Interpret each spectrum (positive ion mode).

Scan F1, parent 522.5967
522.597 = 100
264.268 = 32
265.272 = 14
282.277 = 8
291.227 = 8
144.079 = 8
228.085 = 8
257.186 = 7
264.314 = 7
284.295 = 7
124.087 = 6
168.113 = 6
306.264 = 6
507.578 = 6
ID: Tentative composition C36H76N+. Elutes at 8.9 min.

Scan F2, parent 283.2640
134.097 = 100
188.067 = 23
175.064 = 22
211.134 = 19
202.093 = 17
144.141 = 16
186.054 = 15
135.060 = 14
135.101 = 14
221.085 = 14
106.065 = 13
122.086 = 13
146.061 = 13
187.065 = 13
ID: Tentative composition C18H35O2+. Some main peaks are unassigned, so the spectrum may be mixed. Elutes at 9.0 min.

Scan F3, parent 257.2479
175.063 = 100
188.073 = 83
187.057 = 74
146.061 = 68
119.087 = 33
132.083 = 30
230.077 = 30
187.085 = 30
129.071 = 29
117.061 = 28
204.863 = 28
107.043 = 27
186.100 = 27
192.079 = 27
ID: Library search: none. No confident formula. Elutes at 9.0 min.

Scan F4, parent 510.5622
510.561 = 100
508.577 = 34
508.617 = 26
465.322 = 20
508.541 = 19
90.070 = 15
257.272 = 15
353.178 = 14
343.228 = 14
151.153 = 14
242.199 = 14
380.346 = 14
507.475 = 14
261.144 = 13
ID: Tentative composition C34H72NO+. This scan alone may not settle the call. Some main peaks are unassigned, so the spectrum may be mixed. Elutes at 9.0 min.

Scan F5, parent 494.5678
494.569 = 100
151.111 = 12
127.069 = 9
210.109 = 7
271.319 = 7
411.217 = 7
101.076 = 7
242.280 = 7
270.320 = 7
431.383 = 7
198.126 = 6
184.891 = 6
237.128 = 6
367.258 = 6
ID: Tentative composition C34H72N+. This scan alone may not settle the call. Elutes at 9.0 min.

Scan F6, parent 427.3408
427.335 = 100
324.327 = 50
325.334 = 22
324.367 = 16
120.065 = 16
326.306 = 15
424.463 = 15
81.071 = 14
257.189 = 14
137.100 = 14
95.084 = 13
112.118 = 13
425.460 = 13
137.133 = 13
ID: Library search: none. No confident formula. By mass alone: 137.133 C10H17+, 120.065 C4H10NO3+, 81.071 C6H9+. Elutes at 9.1 min.

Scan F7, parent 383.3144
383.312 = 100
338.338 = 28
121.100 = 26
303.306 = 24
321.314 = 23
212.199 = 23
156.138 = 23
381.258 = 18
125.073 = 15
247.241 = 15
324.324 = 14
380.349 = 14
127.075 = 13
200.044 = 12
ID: Tentative composition C23H43O4+. This spectrum alone may not be enough to confirm it. Some main peaks are unassigned, so the spectrum may be mixed. Elutes at 9.1 min.

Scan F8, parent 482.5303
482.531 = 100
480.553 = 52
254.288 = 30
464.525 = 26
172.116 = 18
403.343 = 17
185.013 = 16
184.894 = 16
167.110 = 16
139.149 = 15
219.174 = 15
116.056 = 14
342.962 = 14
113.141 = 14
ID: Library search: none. No confident formula. Elutes at 9.2 min.

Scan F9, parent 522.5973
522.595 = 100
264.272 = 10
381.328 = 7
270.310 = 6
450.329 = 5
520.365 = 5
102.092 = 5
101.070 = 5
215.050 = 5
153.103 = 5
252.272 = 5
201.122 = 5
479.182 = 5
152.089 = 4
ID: Tentative composition C36H76N+. Elutes at 9.4 min.

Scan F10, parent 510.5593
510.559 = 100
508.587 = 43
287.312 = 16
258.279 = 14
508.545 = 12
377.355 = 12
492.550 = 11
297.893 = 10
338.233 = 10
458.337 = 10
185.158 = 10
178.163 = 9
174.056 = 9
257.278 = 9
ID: Tentative composition C34H72NO+. This scan alone may not settle the call. Elutes at 9.5 min.

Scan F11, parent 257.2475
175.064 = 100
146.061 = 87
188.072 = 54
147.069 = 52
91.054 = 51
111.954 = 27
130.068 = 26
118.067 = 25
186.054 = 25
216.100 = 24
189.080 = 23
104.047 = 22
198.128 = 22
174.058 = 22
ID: Tentative composition C16H33O2+. Some main peaks are unassigned, so the spectrum may be mixed. Elutes at 9.7 min.

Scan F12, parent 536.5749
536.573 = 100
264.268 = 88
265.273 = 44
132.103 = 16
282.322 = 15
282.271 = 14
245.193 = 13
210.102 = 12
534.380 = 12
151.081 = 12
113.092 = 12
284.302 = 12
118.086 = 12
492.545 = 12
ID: Tentative composition C36H74NO+. This scan alone may not settle the call. Some main peaks are unassigned, so the spectrum may be mixed. Elutes at 9.7 min.

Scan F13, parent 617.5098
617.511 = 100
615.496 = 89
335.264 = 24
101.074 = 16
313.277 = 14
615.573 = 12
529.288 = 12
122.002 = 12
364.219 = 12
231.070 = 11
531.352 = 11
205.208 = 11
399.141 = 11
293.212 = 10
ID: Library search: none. No confident formula. Elutes at 9.8 min.

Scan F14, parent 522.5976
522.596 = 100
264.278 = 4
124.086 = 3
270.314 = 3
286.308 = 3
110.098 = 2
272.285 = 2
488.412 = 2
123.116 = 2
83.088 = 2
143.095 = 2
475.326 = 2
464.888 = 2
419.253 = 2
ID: Tentative composition C36H76N+. Elutes at 10.0 min.

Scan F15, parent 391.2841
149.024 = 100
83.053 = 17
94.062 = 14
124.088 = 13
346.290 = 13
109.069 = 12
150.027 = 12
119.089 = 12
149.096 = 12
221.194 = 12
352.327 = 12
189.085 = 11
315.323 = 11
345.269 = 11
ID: Ion C24H39O4+, likely [M+H]+ of C24H38O4; structure open. Some main peaks are unassigned, so the spectrum may be mixed. Elutes at 10.1 min.

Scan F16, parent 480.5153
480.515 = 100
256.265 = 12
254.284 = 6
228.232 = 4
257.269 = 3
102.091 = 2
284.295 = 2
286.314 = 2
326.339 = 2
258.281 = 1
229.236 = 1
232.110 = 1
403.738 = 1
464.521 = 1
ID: Ion C32H66NO+, likely [M+H]+ of C32H65NO; structure open. Elutes at 10.1 min.

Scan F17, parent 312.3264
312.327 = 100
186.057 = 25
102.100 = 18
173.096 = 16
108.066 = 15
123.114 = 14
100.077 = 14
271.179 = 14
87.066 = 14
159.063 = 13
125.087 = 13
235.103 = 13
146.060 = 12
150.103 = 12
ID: Tentative composition C20H42NO+. This scan alone may not settle the call. Some main peaks are unassigned, so the spectrum may be mixed. Elutes at 10.1 min.

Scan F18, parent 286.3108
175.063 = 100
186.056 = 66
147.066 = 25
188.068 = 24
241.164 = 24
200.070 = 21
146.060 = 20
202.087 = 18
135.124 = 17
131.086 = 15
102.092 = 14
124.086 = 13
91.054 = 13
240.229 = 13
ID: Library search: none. No confident formula. By mass alone: 102.092 C5H12NO+. Elutes at 10.4 min.

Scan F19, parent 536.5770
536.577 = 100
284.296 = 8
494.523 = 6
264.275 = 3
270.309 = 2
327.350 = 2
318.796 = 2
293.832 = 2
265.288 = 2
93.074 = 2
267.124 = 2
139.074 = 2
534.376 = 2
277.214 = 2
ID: Tentative composition C36H74NO+. Elutes at 10.4 min.

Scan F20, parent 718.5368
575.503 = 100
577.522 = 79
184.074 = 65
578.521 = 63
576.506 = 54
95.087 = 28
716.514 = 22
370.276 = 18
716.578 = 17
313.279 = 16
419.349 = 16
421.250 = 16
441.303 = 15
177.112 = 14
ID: Tentative composition C39H77NO8P+. Class: Glycerophospholipids. Estimated probability 0.90. Elutes at 10.5 min.
Assigned peaks: 577.522 = C37H69O4+ | 576.506 = C33H71NO4P+ | 575.503 = C37H67O4+ | 441.303 = C24H44NO4P+• | 419.349 = C27H47O3+ | 95.087 = C7H11+

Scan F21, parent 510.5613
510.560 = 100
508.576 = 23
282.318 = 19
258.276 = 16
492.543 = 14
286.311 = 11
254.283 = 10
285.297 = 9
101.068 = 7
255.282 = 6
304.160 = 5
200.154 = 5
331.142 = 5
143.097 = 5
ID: Tentative composition C34H72NO+. Elutes at 10.6 min.

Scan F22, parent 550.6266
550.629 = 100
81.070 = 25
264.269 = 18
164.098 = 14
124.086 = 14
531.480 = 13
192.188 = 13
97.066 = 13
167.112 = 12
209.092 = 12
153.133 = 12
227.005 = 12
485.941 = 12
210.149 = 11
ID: Tentative composition C38H80N+. Some main peaks are unassigned, so the spectrum may be mixed. Elutes at 10.8 min.

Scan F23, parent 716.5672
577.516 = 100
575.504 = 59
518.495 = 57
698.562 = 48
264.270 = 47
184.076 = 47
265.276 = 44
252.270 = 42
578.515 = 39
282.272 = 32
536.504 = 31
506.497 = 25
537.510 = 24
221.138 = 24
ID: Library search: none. No confident formula. Precursor loses C6H12O6 to 536.504. Elutes at 10.9 min.

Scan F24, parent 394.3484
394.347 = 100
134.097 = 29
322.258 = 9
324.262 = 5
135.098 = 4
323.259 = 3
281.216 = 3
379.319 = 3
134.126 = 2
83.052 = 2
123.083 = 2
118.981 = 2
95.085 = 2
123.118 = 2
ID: Likely DODPA, CC(C)(C)CC(C)(C)c1ccc(Nc2ccc(C(C)(C)CC(C)(C)C)cc2)cc1 (C28H43N, [M+H]+). Estimated probability 0.83. Elutes at 10.9 min.
Assigned peaks: 394.347 = C28H44N+ precursor | 134.097 = C9H12N+ | 95.085 = C7H11+
Chance of each structure for C28H43N [M+H]+: DODPA, CC(C)(C)CC(C)(C)c1ccc(Nc2ccc(C(C)(C)CC(C)(C)C)cc2)cc1, p=83% | other, p=17%

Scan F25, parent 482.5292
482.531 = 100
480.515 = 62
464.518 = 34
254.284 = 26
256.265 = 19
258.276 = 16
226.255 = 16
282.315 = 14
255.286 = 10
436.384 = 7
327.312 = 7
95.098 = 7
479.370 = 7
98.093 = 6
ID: Tentative composition C32H68NO+. This scan alone may not settle the call. Elutes at 11.0 min.

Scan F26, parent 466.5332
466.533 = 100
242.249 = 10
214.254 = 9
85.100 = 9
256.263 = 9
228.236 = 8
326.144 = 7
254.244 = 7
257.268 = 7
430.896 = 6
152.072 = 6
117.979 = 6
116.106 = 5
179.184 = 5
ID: Tentative composition C32H68N+. This scan alone may not settle the call. Elutes at 11.0 min.

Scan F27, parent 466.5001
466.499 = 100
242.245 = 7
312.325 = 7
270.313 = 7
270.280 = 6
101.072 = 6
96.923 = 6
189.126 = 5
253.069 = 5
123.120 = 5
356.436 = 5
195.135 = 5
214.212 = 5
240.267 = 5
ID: Tentative composition C31H64NO+. This scan alone may not settle the call. Elutes at 11.0 min.

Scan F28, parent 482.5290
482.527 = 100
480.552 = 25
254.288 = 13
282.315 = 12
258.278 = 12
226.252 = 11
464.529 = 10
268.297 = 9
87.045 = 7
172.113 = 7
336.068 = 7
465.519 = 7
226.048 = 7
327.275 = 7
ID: Tentative composition C32H68NO+. This scan alone may not settle the call. Elutes at 11.5 min.

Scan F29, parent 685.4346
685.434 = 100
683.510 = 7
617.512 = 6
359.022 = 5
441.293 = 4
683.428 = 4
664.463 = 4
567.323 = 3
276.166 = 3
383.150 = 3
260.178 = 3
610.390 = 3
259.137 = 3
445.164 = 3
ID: Tentative composition C42H63NaO4P+. Another ion of the same compound would help confirm this. Elutes at 11.7 min.

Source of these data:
Organism: Pseudomonas aeruginosa
MS platform: maXis
Sample: treatment: no bicarbonate (control); strain: PAO1
Study: Bicarbonate and Pseudomonas 3D
